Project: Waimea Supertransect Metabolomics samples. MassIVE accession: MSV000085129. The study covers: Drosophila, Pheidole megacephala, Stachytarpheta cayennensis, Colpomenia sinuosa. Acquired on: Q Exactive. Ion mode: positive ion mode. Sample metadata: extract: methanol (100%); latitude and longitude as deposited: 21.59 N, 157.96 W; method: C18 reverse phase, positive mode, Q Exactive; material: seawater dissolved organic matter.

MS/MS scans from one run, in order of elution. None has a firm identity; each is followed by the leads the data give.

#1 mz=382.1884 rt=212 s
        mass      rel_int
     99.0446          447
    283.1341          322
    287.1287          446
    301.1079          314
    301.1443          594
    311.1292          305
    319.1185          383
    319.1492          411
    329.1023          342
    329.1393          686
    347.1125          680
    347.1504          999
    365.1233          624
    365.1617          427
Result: Neutral losses: NH3 to 365.1617. Formula: undetermined. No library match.

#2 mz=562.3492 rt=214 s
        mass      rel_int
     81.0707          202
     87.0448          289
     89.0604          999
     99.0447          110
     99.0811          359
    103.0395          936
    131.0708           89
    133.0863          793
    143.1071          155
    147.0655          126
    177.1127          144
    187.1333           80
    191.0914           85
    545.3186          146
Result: Fragments with one fitting formula: 103.0395 C4H7O3+, 99.0447 C5H7O2+, 89.0604 C4H9O2+, 87.0448 C4H7O2+, 81.0707 C6H9+. Tentative formulas, best first: C30H48N3O7+, score 0.23. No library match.

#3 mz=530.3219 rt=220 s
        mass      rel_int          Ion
     87.0448           69    C4H7O2+
     89.0603          189    C4H9O2+
     95.0496           40     C6H7O+
     99.0446          999    C5H7O2+
    117.0551          140    C5H9O3+
    125.0602           41    C7H9O2+
    127.0762           44   C7H11O2+
    133.0861          118   C6H13O3+
    135.0804           37
    141.0549           39
    143.0708           50   C7H11O3+
    153.0550           36
    161.0815           46   C7H13O4+
    165.0909           37
Result: [M+NH4]+ of C23H44O12; best candidate, uncertain: C=CC(=O)OCCOCCOCCOCCOCCOCCOCCOCCOCCOCCO. Class: Carboxylic acids and derivatives. (p = 0.58).
Chance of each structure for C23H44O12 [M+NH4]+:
  C=CC(=O)OCCOCCOCCOCCOCCOCCOCCOCCOCCOCCO (0.58)
  something else (0.42)

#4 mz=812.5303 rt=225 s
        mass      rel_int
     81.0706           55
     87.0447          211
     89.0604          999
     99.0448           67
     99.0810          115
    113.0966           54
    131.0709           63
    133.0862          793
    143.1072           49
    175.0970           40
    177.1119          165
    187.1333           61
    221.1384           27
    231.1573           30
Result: Fragments with one fitting formula: 99.0448 C5H7O2+, 89.0604 C4H9O2+, 87.0447 C4H7O2+, 81.0706 C6H9+. Formula: undetermined. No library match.

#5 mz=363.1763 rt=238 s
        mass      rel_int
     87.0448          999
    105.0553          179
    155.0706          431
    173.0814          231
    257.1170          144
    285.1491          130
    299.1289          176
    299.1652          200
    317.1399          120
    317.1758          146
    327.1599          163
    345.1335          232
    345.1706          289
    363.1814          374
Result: Fragments with one fitting formula: 105.0553 C4H9O3+, 87.0448 C4H7O2+. Formula: undetermined. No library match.

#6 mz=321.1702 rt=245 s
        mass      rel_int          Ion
    173.0964          193   C12H13O+
    187.1121          190   C13H15O+
    215.1071          245  C14H15O2+
    229.1220          244 C15H17O2+ (C3H8O3 lost)
    243.1021          241 C15H15O3+ (C3H10O2 lost)
    257.1539          279 C17H21O2+ (CH2O2 + H2O lost)
    261.1136          206 C15H17O4+ (C3H8O lost)
    261.1473          187
    275.1286          230 C16H19O4+ (C2H6O lost)
    275.1650          209 C17H23O3+ (CH2O2 lost)
    285.1496          224 C18H21O3+ (2 H2O lost)
    303.1235          347
    303.1600          439 C18H23O4+ (H2O lost)
    321.1695          999 C18H25O5+ (precursor)
Result: Likely formula C18H24O5 ([M+H]+, ion C18H25O5+). (p = 0.77)

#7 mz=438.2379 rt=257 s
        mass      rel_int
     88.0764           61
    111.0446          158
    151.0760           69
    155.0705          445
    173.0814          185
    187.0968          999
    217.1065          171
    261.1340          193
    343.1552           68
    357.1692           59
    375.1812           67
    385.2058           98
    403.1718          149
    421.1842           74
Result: Fragments with one fitting formula: 88.0764 C4H10NO+. Formula: undetermined. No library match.

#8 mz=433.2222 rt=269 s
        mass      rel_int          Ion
     81.0706          216      C6H9+
     83.0498          250     C5H7O+
     93.0705          165      C7H9+
     95.0861          181     C7H11+
    105.0705          150      C8H9+
    109.0655          182     C7H9O+
    111.0445          202    C6H7O2+
    121.1016          171     C9H13+
    149.0967          239   C10H13O+
    155.0707          999   C8H11O3+
    177.0915          173  C11H13O2+
    397.2021          177 C24H29O5+ (2 H2O lost)
    415.1738          162
    415.2187          227
Result: Ion formula probably C24H33O7+. (p = 0.84)

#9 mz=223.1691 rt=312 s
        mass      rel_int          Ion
     81.0707          212      C6H9+
     93.0705          212      C7H9+
     95.0862          343     C7H11+
    105.0705          162      C8H9+
    107.0860          335     C8H11+
    121.1015          274     C9H13+
    131.0861          165
    145.1014          279 C11H13+ (C3H10O2 lost)
    147.1172          257 C11H15+ (C3H8O2 lost)
    149.0237          383
    163.1121          198 C11H15O+ (C3H8O lost)
    187.1484          360 C14H19+ (2 H2O lost)
    205.1592          404 C14H21O+ (H2O lost)
    223.1695          999 C14H23O2+ (precursor)
Result: Likely formula C14H22O2 ([M+H]+, ion C14H23O2+). (p = 0.75)

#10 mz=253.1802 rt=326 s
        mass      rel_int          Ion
     85.0655          999     C5H9O+
     95.0861          316     C7H11+
    107.0860          481     C8H11+
    109.1017          260     C8H13+
    113.0600          318    C6H9O2+
    119.0860          344     C9H11+
    133.1014          309    C10H13+
    151.1118          257   C10H15O+
    175.0758          505
    175.1485          552 C13H19+ (C2H6O3 lost)
    177.1274          249 C12H17O+ (C3H8O2 lost)
    209.1538          460 C13H21O2+ (C2H4O lost)
    235.1125          745
    235.1694          956 C15H23O2+ (H2O lost)
Result: Likely formula C15H24O3 ([M+H]+, ion C15H25O3+). (p = 0.72)

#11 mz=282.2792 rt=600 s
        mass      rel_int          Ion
     81.0706          308      C6H9+
     83.0863          514     C6H11+
     95.0861          400     C7H11+
     97.1018          473     C7H13+
    100.0766          189   C5H10NO+
    109.1019          204     C8H13+
    111.0814          197    C7H11O+
    114.0922          167   C6H12NO+
    121.1019          272     C9H13+
    135.1171          332    C10H15+
    149.1333          230    C11H17+
    247.2426          514 C18H31+ (H2O + NH3 lost)
    265.2545          291 C18H33O+ (NH3 lost)
    282.2794          999 C18H36NO+ (precursor)
Result: Tentatively the lipid FA 18:1 amide (C18H35NO, [M+H]+). (p = 0.52)

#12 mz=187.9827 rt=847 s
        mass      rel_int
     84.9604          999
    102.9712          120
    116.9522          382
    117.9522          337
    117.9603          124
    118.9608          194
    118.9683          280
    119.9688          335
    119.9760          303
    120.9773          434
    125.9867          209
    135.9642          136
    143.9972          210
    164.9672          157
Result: Reads as inorganic or metal-containing ion. (p = 0.80)
